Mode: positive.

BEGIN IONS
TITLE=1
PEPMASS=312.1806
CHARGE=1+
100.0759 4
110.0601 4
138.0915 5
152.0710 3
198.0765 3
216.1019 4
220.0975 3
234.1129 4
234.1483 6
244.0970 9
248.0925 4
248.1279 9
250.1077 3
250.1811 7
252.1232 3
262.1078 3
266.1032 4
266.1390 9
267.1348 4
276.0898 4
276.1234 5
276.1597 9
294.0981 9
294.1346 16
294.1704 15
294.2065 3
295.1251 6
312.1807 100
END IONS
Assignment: Likely calcium adduct ion: CaC10H30N3O5+. Confidence 0.57. tR 3.3 min.

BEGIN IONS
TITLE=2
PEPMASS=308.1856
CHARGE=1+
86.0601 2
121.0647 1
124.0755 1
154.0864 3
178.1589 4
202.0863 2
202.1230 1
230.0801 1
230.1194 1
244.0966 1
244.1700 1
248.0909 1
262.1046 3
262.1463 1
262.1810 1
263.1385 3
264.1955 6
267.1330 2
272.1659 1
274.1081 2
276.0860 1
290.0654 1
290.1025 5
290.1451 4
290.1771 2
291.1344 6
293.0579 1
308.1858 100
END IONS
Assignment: Composition C17H26NO4+; not identified further. This scan alone may not settle the call. tR 3.3 min.

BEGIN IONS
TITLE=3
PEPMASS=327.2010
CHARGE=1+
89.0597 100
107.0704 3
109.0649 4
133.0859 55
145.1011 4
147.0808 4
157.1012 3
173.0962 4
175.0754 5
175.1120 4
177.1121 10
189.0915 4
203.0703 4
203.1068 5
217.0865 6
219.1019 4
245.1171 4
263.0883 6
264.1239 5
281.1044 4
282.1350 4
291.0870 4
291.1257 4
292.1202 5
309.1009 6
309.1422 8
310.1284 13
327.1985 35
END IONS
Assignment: [M+H]+ of C14H30O8; a weak lead is heptaethylene glycol, OCCOCCOCCOCCOCCOCCOCCO or something close to it. Confidence 0.70. tR 3.3 min.
Assigned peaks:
- 327.1985 = C14H31O8+ (precursor)
- 177.1121 = C8H17O4+
- 175.0754 = C11H11O2+
- 173.0962 = C12H13O+
- 133.0859 = C6H13O3+
- 109.0649 = C7H9O+
- 89.0597 = C4H9O2+
Candidates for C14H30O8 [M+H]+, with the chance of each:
- heptaethylene glycol, OCCOCCOCCOCCOCCOCCOCCO 14%
- not listed 86%

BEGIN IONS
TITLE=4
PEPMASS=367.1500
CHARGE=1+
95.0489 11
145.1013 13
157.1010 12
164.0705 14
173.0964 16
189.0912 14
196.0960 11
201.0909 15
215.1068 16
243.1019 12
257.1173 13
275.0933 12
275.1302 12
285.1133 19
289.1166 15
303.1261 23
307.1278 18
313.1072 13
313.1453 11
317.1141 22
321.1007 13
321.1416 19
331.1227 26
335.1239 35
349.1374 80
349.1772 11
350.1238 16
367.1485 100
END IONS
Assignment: Likely formula C17H22N2O7 ([M+H]+, ion C17H23N2O7+). This scan alone may not settle the call. Confidence 0.75. tR 3.3 min.
Assigned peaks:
- 367.1485 = C17H23N2O7+ (precursor)
- 350.1238 = C17H20NO7+ (NH3 lost)
- 335.1239 = C16H19N2O6+ (CH4O lost)
- 317.1141 = C16H17N2O5+ (CH6O2 lost)
- 289.1166 = C12H19NO7+•
- 257.1173 = C16H17O3+
- 243.1019 = C15H15O3+
- 215.1068 = C14H15O2+
- 201.0909 = C13H13O2+
- 196.0960 = C10H14NO3+
- 189.0912 = C12H13O2+
- 173.0964 = C12H13O+
- 164.0705 = C9H10NO2+
- 157.1010 = C12H13+
- 145.1013 = C11H13+
- 95.0489 = C6H7O+
Candidates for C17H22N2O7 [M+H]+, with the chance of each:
- Tryptophan 2-C-mannoside, NC(Cc1c(C2OC(CO)C(O)C(O)C2O)[nH]c2ccccc12)C(=O)O 10%
- not listed 90%

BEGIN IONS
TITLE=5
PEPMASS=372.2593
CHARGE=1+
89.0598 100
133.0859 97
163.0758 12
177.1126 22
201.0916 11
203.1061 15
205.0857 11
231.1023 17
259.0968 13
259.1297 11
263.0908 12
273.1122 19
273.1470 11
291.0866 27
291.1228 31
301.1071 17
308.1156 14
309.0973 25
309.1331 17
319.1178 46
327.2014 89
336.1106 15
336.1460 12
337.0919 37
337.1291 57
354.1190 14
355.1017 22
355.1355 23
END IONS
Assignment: Ion formula probably C16H38NO8+. This scan alone may not settle the call. tR 3.3 min.

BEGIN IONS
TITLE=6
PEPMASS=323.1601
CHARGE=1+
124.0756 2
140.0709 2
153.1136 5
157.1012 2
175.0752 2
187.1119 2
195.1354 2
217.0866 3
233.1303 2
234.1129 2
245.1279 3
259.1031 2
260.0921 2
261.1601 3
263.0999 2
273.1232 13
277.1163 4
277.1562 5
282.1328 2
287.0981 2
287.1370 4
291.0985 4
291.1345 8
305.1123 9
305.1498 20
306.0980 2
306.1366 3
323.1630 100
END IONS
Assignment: Mass differences fit H2O to 305.1498, CH4O to 291.1345. Fragments with one fitting formula: 157.1012 C12H13+, 153.1136 C7H13N4+, 140.0709 C7H10NO2+, 124.0756 C7H10NO+. Formula: undetermined. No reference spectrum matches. tR 3.3 min.

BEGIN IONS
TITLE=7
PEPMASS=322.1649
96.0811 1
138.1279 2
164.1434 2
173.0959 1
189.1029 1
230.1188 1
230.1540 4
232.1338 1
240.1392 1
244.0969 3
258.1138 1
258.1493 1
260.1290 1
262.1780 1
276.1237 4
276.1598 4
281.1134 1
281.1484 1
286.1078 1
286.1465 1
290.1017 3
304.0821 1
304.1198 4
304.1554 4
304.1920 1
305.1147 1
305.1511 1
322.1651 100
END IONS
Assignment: Likely formula C17H23NO5 ([M+H]+, ion C17H24NO5+). Confidence 0.88. tR 3.3 min.
Assigned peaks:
- 322.1651 = C17H24NO5+ (precursor)
- 304.1554 = C17H22NO4+ (H2O lost)
- 276.1598 = C16H22NO3+ (CH2O2 lost)
- 276.1237 = C15H18NO4+ (C2H6O lost)
- 260.1290 = C15H18NO3+ (C2H6O2 lost)
- 258.1493 = C16H20NO2+ (CH2O2 + H2O lost)
- 244.0969 = C14H14NO3+ (C3H10O2 lost)
- 240.1392 = C16H18NO+ (CH6O4 lost)
- 232.1338 = C14H18NO2+ (C3H6O3 lost)
- 230.1540 = C15H20NO+ (C2H4O4 lost)
- 173.0959 = C12H13O+
- 164.1434 = C11H18N+
- 138.1279 = C9H16N+
- 96.0811 = C6H10N+

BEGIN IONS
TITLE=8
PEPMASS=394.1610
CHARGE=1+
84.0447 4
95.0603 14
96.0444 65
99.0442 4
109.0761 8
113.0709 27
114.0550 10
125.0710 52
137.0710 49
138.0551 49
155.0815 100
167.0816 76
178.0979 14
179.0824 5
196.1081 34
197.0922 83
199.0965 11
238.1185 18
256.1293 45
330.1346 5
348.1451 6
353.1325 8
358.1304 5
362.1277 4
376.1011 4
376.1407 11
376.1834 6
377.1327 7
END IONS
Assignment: Ion formula probably C18H24N3O7+. Confidence 0.60. tR 3.4 min.
Assigned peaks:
- 256.1293 = C11H18N3O4+
- 238.1185 = C11H16N3O3+
- 197.0922 = C9H13N2O3+
- 196.1081 = C9H14N3O2+
- 179.0824 = C9H11N2O2+
- 178.0979 = C9H12N3O+
- 167.0816 = C8H11N2O2+
- 155.0815 = C7H11N2O2+
- 138.0551 = C7H8NO2+
- 137.0710 = C7H9N2O+
- 125.0710 = C6H9N2O+
- 114.0550 = C5H8NO2+
- 113.0709 = C5H9N2O+
- 109.0761 = C6H9N2+
- 96.0444 = C5H6NO+
- 95.0603 = C5H7N2+

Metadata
Source given for the study: environmental samples
MS platform: Q Exactive
Sample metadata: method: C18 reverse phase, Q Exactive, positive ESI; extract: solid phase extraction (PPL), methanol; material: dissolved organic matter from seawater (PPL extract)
Study: Lab ETNP 2017 and 2018
Keywords: DOM, marine metabolomes
Repository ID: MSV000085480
